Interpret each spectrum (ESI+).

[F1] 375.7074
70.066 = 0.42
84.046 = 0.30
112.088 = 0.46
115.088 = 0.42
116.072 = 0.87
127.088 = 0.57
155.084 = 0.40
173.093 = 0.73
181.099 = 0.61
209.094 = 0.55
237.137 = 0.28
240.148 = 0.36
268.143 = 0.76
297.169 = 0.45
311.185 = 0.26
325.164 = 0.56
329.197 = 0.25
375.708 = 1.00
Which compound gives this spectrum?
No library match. No formula scored well. Small ions: 116.072 C5H10NO2+, 115.088 C5H11N2O+, 84.046 C4H6NO+, 70.066 C4H8N+. Often a marker: 84.046 (glutamate or glutamine fragment), 70.066 (proline immonium); isomers are possible. RT 2.3 min.

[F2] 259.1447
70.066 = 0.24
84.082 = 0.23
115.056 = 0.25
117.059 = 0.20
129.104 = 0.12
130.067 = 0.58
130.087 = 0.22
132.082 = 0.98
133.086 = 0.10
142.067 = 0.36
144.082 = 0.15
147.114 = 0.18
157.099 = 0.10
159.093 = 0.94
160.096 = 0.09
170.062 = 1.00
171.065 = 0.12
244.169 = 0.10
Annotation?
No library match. Candidate ion formulas, none certain: C15H19N2O2+, score 0.75. If right, neutral C15H18N2O2, [M+H]+. If C15H19N2O2+: main product ions: 170.062 C11H8NO+, 159.093 C10H11N2+, 157.099 C7H13N2O2+, 144.082 C10H10N+, 142.067 C10H8N+, 132.082 C9H10N+, 130.087 C6H12NO2+, 130.067 C9H8N+, 129.104 C6H13N2O+, 115.056 C9H7+, 84.082 C5H10N+, 70.066 C4H8N+. RT 2.3 min.

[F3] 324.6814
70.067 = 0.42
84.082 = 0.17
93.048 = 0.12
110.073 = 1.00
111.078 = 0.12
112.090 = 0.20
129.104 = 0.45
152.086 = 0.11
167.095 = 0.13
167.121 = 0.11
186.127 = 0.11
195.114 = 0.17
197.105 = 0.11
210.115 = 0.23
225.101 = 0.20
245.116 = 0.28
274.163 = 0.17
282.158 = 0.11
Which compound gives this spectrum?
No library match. No formula scored well. Small ions: 84.082 C5H10N+, 70.067 C4H8N+. Often a marker: 84.082 (lysine or pipecolate immonium), 70.067 (proline immonium); isomers are possible. RT 2.5 min.

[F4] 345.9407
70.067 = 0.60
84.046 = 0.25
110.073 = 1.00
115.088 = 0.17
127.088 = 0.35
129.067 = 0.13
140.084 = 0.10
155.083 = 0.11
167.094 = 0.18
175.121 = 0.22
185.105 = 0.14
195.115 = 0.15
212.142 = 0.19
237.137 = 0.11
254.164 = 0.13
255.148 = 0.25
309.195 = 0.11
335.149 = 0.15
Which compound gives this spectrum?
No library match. No formula scored well. Small ions: 127.088 C6H11N2O+, 115.088 C5H11N2O+, 84.046 C4H6NO+, 70.067 C4H8N+. Often a marker: 84.046 (glutamate or glutamine fragment), 70.067 (proline immonium); isomers are possible. RT 2.4 min.

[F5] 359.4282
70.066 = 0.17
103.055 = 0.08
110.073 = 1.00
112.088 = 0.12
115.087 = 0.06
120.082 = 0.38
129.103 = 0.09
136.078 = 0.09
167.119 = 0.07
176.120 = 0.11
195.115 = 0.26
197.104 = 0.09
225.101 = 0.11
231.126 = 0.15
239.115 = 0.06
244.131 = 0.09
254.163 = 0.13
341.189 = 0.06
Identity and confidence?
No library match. No formula scored well. Small ions: 115.087 C5H11N2O+, 103.055 C8H7+, 70.066 C4H8N+. Often a marker: 70.066 (proline immonium); isomers are possible. RT 2.3 min.

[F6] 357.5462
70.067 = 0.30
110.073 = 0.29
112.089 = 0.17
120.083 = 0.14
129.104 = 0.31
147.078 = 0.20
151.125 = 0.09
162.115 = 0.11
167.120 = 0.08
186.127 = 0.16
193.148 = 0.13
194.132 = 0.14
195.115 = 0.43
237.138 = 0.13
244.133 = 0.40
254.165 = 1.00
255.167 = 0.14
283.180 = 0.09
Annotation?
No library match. No formula scored well. Small ions: 151.125 C9H15N2+, 129.104 C6H13N2O+, 70.067 C4H8N+. Often a marker: 70.067 (proline immonium); isomers are possible. RT 2.4 min.

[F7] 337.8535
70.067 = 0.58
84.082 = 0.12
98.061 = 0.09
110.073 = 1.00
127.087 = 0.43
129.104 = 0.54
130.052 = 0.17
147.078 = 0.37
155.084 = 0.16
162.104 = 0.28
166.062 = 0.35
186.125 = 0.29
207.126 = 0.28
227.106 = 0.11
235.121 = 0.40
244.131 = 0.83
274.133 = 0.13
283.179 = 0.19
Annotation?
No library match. No formula scored well. Small ions: 84.082 C5H10N+, 70.067 C4H8N+. Often a marker: 70.067 (proline immonium); isomers are possible. RT 2.3 min.

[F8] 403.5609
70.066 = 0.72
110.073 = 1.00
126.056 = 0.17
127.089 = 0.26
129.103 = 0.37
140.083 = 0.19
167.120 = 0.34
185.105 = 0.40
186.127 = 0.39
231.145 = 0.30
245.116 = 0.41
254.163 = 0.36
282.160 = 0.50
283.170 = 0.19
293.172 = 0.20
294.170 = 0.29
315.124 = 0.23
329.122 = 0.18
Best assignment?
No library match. No formula scored well. Small ions: 70.066 C4H8N+. Often a marker: 70.066 (proline immonium); isomers are possible. RT 2.4 min.

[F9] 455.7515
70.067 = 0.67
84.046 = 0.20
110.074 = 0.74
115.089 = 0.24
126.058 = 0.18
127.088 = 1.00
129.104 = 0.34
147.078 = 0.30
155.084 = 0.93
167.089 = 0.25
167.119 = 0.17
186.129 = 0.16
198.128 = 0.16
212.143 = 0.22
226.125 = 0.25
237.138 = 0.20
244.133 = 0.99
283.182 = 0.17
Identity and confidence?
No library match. No formula scored well. Small ions: 129.104 C6H13N2O+, 127.088 C6H11N2O+, 84.046 C4H6NO+. Often a marker: 84.046 (glutamate or glutamine fragment); isomers are possible. RT 2.5 min.

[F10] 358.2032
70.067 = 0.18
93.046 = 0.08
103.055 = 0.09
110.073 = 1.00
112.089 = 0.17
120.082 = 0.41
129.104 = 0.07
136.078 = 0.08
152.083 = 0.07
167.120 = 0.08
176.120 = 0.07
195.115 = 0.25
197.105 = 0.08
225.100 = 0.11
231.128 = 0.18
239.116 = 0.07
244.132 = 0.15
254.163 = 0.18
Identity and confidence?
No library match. No formula scored well. Small ions: 120.082 C8H10N+, 103.055 C8H7+, 70.067 C4H8N+. Often a marker: 120.082 (phenylalanine immonium), 70.067 (proline immonium); isomers are possible. RT 2.4 min.

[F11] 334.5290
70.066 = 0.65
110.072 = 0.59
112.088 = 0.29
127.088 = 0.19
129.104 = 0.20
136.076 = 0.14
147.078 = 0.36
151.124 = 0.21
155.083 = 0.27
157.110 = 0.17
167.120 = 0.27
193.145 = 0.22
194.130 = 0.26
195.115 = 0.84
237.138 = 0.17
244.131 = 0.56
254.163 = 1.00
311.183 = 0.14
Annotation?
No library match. No formula scored well. Small ions: 129.104 C6H13N2O+, 70.066 C4H8N+. Often a marker: 70.066 (proline immonium); isomers are possible. RT 2.3 min.

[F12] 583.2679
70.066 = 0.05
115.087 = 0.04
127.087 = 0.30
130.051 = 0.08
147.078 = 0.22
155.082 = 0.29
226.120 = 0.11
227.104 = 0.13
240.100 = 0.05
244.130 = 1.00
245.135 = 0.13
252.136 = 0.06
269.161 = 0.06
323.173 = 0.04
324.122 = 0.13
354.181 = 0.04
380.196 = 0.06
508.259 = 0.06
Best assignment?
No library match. No formula scored well. Small ions: 130.051 C5H8NO3+, 70.066 C4H8N+. RT 2.2 min.

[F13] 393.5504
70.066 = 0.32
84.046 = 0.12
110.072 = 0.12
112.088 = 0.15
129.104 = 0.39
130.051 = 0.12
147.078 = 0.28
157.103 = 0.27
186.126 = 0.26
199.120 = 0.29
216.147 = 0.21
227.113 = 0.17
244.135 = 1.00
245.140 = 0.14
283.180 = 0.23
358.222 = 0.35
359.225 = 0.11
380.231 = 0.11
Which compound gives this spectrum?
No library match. No formula scored well. Small ions: 157.103 C12H13+, 84.046 C4H6NO+, 70.066 C4H8N+. Often a marker: 70.066 (proline immonium); isomers are possible. RT 2.2 min.

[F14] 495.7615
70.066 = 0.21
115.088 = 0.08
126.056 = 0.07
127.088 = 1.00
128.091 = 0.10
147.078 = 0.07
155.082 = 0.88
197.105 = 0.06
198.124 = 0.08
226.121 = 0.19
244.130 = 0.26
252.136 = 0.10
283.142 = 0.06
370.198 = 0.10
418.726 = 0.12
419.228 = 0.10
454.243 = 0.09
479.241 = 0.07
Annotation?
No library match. No formula scored well. Small ions: 115.088 C5H11N2O+, 70.066 C4H8N+. Often a marker: 70.066 (proline immonium); isomers are possible. RT 2.2 min.

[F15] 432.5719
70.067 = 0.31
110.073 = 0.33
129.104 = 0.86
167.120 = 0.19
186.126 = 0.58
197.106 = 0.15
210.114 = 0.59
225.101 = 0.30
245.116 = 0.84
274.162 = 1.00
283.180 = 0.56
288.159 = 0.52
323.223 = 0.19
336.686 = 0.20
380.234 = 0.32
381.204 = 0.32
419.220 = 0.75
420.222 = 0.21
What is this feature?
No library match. No formula scored well. Small ions: 129.104 C6H13N2O+, 70.067 C4H8N+. Often a marker: 70.067 (proline immonium); isomers are possible. RT 2.4 min.

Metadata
Organism: Homo sapiens
MS platform: maXis
Material: saliva
Extract: methanol
Time: time point 6
Project: SEED - Saliva Metabolomics
Keywords: SEED, Saliva
MassIVE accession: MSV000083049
